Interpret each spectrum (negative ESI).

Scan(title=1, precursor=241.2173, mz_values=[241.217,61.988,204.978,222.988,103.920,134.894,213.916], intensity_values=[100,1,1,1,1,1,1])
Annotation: Tentative composition C15H29O2-. Collision energy 27.5.

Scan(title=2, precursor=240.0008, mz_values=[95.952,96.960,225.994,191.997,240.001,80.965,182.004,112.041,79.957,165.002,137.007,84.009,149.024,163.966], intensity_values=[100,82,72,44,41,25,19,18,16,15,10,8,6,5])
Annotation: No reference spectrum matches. No formula scored well. Neutral losses: CH4S to 191.997. Fragments with one fitting formula: 84.009 C3H2NO2-. Collision energy 27.5.

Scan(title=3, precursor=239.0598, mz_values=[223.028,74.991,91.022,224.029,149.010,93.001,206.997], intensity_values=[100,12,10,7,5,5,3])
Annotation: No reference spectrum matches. Ranked ion formulas (unconfirmed): C8H15O6S-, score 0.74. The first would be C8H16O6S as [M-H]-. Under C8H15O6S-: main product ions: 223.028 C7H11O6S-, 149.010 C4H5O6-, 93.001 C2H5O2S-, 91.022 C3H7OS-, 74.991 C2H3OS-. Collision energy 27.5.

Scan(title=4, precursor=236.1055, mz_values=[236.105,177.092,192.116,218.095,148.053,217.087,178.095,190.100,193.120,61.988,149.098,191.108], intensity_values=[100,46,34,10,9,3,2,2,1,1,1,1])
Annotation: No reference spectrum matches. No formula scored well. Neutral losses: H2O to 218.095, CO2 to 192.116. Collision energy 27.5.

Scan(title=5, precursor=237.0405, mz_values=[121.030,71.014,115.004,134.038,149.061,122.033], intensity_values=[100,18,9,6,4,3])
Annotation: [M-H]- of C11H10O6; best candidate, uncertain: 2-(benzoyloxy)butanedioic acid, O=C(O)CC(OC(=O)c1ccccc1)C(=O)O. Class: Benzene and substituted derivatives. Collision energy 27.5.
Fragment ions: 71.014 C3H3O2- loss of C8H6O4; 115.004 C4H3O4- loss of C7H6O2; 121.030 C7H5O2- loss of C4H4O4
Candidates for C11H10O6 [M-H]-, with the chance of each: 2-(benzoyloxy)butanedioic acid, O=C(O)CC(OC(=O)c1ccccc1)C(=O)O: 69%; something else: 31%

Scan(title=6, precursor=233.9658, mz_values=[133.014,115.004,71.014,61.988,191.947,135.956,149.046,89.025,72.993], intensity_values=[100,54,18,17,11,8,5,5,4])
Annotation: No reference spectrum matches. No formula scored well. Collision energy 27.5.

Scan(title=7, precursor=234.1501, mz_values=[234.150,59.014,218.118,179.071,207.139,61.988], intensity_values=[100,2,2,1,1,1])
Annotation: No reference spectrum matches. No formula scored well. Neutral losses: HCN to 207.139. Fragments with one fitting formula: 59.014 C2H3O2-. Collision energy 27.5.

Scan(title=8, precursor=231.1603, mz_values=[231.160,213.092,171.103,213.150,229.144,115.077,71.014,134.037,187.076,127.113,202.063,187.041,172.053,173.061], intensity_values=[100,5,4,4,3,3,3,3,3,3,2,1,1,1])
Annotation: Possibly a dimer of the ion at 115.077. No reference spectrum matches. No formula scored well. Neutral losses: H2O to 213.150. Fragments with one fitting formula: 171.103 C9H15O3-, 127.113 C8H15O-, 115.077 C6H11O2-, 71.014 C3H3O2-. Collision energy 27.5.

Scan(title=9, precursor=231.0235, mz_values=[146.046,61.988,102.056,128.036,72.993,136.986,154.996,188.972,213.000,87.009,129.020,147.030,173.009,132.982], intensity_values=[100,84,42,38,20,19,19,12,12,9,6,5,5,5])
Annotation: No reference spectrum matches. No formula scored well. Fragments with one fitting formula: 72.993 C2HO3-. Collision energy 27.5.

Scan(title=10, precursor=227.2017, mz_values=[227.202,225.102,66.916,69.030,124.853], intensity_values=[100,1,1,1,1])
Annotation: Likely formula C14H28O2 ([M-H]-, ion C14H27O2-). Collision energy 27.5.

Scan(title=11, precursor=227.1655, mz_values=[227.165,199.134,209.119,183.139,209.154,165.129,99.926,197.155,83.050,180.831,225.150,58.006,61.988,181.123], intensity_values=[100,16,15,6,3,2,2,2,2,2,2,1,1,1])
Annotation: A weak lead: FA 13:1;O, C13H24O3, [M-H]-. Collision energy 27.5.
Fragment ions: 83.050 C5H7O- loss of C8H16O2; 165.129 C11H17O- loss of C2H6O2; 181.123 C11H17O2- loss of C2H6O; 183.139 C11H19O2- loss of C2H4O; 197.155 C12H21O2- loss of CH2O; 199.134 C11H19O3- loss of C2H4; 209.154 C13H21O2- loss of H2O; 227.165 C13H23O3- (precursor)

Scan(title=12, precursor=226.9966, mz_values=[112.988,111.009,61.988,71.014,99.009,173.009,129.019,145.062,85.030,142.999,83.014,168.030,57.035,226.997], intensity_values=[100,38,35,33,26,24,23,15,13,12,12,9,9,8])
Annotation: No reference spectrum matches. No formula scored well. Neutral losses: H3PO4 to 129.019. Fragments with one fitting formula: 142.999 C5H3O5-, 129.019 C5H5O4-, 99.009 C4H3O3-, 85.030 C4H5O2-, 83.014 C4H3O2-, 71.014 C3H3O2-, 57.035 C3H5O-. Collision energy 27.5.

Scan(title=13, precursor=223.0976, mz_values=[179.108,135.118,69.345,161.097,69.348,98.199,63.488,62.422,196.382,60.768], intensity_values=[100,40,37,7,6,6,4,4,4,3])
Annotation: Likely formula C12H16O4 ([M-H]-, ion C12H15O4-). Collision energy 27.5.
Fragment ions: 135.118 C10H15- loss of C2O4; 161.097 C11H13O- loss of CH2O3; 179.108 C11H15O2- loss of CO2

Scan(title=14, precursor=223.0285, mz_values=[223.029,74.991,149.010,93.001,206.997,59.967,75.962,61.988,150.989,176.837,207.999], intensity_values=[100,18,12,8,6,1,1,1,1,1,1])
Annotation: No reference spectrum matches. Ranked ion formulas (unconfirmed): C7H11O6S-, score 0.73. The first would be C7H12O6S as [M-H]-. Under C7H11O6S-: assigned ions: 206.997 C6H7O6S-, 149.010 C4H5O6-, 93.001 C2H5O2S-, 74.991 C2H3OS-. Collision energy 27.5.

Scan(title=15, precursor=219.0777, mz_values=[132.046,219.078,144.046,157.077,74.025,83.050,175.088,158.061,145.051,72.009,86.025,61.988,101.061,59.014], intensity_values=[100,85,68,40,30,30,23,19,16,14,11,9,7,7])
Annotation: [M-H]- of C11H12N2O3; best candidate, uncertain: Oxindolylalanine, NC(CC1C(=O)Nc2ccccc21)C(=O)O. Class: Indoles and derivatives. Collision energy 27.5.
Fragment ions: 59.014 C2H3O2- loss of C9H8N2O; 72.009 C2H2NO2- loss of C9H9NO; 74.025 C2H4NO2- loss of C9H7NO; 83.050 C5H7O- loss of C6H4N2O2; 86.025 C3H4NO2- loss of C8H7NO; 132.046 C8H6NO- loss of C3H5NO2; 144.046 C9H6NO- loss of C2H5NO2; 157.077 C10H9N2- loss of CH2O3; 158.061 C10H8NO- loss of CH3NO2; 175.088 C10H11N2O- loss of CO2; 219.078 C11H11N2O3- (precursor)
Candidates for C11H12N2O3 [M-H]-, with the chance of each: Oxindolylalanine, NC(CC1C(=O)Nc2ccccc21)C(=O)O: 55%; 2-amino-3-(3-hydroxyindol-3-yl)propanoic acid, NC(CC1(O)C=Nc2ccccc21)C(=O)O: 4%; O=C(O)C1CC2c3ccccc3NOC2N1: 3%; something else: 38%

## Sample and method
Species named by the depositors: Raphanus sativus
Acquired on: Q Exactive
Project: Reference metabolome of Raphanus sativus, several tissues, redundant spectra removed
